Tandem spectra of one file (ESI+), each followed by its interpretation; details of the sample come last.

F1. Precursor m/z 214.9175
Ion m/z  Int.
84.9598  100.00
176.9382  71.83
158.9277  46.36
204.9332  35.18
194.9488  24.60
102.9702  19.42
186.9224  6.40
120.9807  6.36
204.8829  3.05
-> Likely inorganic or metal-containing ion. Retention time: 0.3 min.

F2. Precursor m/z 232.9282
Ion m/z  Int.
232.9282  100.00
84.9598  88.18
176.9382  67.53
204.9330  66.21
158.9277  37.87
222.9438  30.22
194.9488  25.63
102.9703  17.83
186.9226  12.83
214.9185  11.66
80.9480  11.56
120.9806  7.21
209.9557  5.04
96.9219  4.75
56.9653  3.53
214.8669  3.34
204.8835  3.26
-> Likely inorganic or metal-containing ion. Retention time: 0.3 min.

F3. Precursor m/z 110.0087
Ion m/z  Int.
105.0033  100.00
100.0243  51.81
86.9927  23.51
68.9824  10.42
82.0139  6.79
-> Likely magnesium adduct ion: MgC3H4NO2+. Retention time: 0.3 min.

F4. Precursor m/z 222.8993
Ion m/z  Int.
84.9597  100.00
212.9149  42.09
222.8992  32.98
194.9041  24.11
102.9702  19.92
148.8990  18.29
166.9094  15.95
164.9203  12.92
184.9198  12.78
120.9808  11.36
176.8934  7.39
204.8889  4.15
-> Likely inorganic or metal-containing ion. Retention time: 0.3 min.

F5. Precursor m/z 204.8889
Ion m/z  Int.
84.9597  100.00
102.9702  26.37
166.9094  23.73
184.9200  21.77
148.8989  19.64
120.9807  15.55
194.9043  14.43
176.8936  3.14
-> Likely inorganic or metal-containing ion. Retention time: 0.3 min.

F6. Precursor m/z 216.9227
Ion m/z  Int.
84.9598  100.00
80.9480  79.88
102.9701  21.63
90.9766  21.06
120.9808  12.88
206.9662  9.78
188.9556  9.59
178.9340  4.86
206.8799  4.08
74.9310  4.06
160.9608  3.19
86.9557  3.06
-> Likely inorganic or metal-containing ion. Retention time: 0.3 min.

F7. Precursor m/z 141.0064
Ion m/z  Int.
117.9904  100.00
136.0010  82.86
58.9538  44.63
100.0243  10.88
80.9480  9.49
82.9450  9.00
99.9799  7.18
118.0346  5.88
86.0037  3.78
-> Likely magnesium adduct ion: MgC4H6N2Cl+. Retention time: 0.3 min.

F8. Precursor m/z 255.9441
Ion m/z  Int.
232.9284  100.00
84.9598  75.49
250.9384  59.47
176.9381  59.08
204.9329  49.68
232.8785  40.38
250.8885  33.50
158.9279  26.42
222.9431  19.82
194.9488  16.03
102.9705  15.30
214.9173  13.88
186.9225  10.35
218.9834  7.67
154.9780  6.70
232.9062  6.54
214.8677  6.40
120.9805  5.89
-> Likely inorganic or metal-containing ion. Retention time: 0.3 min.

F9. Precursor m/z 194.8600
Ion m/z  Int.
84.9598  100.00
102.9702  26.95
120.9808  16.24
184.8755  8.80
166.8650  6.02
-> Likely inorganic or metal-containing ion. Retention time: 0.3 min.

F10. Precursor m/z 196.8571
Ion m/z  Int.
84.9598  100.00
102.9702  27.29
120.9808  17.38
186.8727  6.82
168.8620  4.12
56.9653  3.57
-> Likely inorganic or metal-containing ion. Retention time: 0.3 min.

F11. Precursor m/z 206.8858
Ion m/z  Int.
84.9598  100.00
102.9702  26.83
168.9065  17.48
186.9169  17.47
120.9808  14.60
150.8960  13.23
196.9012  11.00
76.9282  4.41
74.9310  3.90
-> Likely inorganic or metal-containing ion. Retention time: 0.4 min.

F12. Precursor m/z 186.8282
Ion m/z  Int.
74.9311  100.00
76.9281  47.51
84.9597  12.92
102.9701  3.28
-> Likely inorganic or metal-containing ion. Retention time: 0.4 min.

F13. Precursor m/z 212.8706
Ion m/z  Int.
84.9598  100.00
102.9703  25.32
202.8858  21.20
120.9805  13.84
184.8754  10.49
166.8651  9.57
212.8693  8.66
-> Likely inorganic or metal-containing ion. Retention time: 0.4 min.

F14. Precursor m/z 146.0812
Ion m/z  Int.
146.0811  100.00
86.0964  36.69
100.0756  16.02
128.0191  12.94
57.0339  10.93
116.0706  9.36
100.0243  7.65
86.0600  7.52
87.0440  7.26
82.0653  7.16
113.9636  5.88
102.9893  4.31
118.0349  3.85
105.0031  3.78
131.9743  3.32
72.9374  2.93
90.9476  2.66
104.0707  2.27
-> Likely formula C6H11NO3 ([M+H]+, ion C6H12NO3+). Retention time: 0.4 min.
Ranked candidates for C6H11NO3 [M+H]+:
but-2-en-2-yl 2-aminoethaneperoxoate, CC=C(C)OOC(=O)CN 8%
6-amino-2-oxohexanoic acid, NCCCCC(=O)C(=O)O 6%
O=C(O)C1CCC(O)CN1 4%
none of these 82%

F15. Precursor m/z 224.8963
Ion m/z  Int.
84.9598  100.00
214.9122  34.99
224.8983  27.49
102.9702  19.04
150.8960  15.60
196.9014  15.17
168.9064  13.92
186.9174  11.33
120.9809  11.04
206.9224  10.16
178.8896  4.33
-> Likely inorganic or metal-containing ion. Retention time: 0.4 min.

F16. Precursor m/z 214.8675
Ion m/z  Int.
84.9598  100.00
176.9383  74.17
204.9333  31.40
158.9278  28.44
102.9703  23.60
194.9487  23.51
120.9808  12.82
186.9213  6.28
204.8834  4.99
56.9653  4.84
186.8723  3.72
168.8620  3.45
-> Likely inorganic or metal-containing ion. Retention time: 0.4 min.

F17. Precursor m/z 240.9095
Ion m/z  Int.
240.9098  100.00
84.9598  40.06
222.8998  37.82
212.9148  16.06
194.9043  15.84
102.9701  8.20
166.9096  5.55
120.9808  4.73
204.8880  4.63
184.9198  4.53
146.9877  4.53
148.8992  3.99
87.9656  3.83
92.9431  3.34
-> Likely inorganic or metal-containing ion. Retention time: 0.4 min.

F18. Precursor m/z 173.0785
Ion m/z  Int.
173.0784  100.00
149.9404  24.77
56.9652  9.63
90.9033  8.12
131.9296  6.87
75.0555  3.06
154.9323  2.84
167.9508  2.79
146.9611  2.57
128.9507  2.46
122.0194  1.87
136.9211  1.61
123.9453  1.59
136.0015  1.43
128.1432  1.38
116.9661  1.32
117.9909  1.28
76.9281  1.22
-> Best ion formula, uncertain: C6H14NaO4+. This ion alone may not settle the call. Retention time: 0.4 min.

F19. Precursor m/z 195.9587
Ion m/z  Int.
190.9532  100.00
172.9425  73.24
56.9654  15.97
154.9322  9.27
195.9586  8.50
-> Likely inorganic or metal-containing ion. Retention time: 0.4 min.

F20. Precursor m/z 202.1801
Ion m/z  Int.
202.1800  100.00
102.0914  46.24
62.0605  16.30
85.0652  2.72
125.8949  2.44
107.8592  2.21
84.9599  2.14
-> [M+H]+ of C11H23NO2, probably 4-Hydroxy-1-(2-hydroxyethyl)-2,2,6,6-tetramethylpiperidine, CC1(C)CC(O)CC(C)(C)N1CCO. Retention time: 0.4 min.
Ranked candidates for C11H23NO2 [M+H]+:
4-Hydroxy-1-(2-hydroxyethyl)-2,2,6,6-tetramethylpiperidine, CC1(C)CC(O)CC(C)(C)N1CCO 78%
1-(2-hydroxyethyl)-2,2,5,6-tetramethylpiperidin-4-ol, CC1C(O)CC(C)(C)N(CCO)C1C 4%
1-(2-hydroxyethyl)-2,2,5,5-tetramethylpiperidin-4-ol, CC1(C)CN(CCO)C(C)(C)CC1O 4%
none of these 14%

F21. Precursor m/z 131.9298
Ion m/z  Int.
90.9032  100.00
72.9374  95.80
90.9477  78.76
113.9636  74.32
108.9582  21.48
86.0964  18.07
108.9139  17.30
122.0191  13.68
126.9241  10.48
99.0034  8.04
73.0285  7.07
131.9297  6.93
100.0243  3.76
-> Likely inorganic or metal-containing ion. Retention time: 0.4 min.

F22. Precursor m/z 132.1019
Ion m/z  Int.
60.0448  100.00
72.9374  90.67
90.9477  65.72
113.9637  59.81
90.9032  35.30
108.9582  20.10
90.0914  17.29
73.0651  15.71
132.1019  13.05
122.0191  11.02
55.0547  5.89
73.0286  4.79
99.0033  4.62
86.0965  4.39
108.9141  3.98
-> Likely formula C6H13NO2 ([M+H]+, ion C6H14NO2+). Some main peaks are unassigned, so the spectrum may be mixed. Retention time: 0.5 min.

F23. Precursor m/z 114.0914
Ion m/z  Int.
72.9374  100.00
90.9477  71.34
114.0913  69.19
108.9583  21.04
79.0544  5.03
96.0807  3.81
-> Best ion formula, uncertain: C6H12NO+. Some main peaks are unassigned, so the spectrum may be mixed. Retention time: 0.9 min.

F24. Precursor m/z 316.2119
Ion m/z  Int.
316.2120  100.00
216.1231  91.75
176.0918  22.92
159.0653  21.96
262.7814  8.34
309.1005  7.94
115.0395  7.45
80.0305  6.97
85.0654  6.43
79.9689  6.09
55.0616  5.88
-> Tentatively COC(=O)CCC(=O)OCCN1C(C)(C)CC(O)CC1(C)C (C16H29NO5, [M+H]+). Retention time: 1.1 min.
Ranked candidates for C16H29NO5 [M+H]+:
COC(=O)CCC(=O)OCCN1C(C)(C)CC(O)CC1(C)C 63%
C=C(CC(=O)OC)OOCCN1C(C)(C)CC(O)CC1(C)C 6%
COC(=O)CCC(=O)OCCN1C(C)(C)CCC(O)C1(C)C 3%
none of these 28%

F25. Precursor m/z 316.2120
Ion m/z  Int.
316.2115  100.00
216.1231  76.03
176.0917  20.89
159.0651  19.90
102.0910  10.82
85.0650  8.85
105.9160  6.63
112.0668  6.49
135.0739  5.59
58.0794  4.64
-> Tentatively COC(=O)CCC(=O)OCCN1C(C)(C)CC(O)CC1(C)C (C16H29NO5, [M+H]+). Retention time: 1.5 min.
Ranked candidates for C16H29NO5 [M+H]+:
COC(=O)CCC(=O)OCCN1C(C)(C)CC(O)CC1(C)C 63%
C=C(CC(=O)OC)OOCCN1C(C)(C)CC(O)CC1(C)C 6%
COC(=O)CCC(=O)OCCN1C(C)(C)CCC(O)C1(C)C 3%
none of these 28%

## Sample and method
Source given for the study: environmental samples
MS platform: Q Exactive
Sample: method: C18 reversed-phase, positive mode, Q Exactive DDA
Project: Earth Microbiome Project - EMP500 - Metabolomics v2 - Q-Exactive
